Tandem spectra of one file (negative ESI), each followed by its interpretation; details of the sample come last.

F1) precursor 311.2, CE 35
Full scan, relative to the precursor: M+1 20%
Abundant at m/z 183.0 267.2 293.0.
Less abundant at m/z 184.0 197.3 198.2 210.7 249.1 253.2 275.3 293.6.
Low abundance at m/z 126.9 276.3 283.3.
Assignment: Tentative composition C17H27O3S-. This spectrum alone may not be enough to confirm it. Retention time: 3786 s.

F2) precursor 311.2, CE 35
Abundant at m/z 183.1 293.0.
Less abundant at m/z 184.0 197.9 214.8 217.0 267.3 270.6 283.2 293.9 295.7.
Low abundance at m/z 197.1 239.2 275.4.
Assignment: Tentative composition C17H27O3S-. This spectrum alone may not be enough to confirm it. Retention time: 3692 s.

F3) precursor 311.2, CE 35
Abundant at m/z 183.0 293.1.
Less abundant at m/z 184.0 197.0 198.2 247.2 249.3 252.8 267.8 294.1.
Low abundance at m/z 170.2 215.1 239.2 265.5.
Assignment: Tentative composition C17H27O3S-. This spectrum alone may not be enough to confirm it. Retention time: 3861 s.

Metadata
Mass spectrometer: LTQ-FT (Thermo Fisher Scientific)
This injection: a blank or control run
Study: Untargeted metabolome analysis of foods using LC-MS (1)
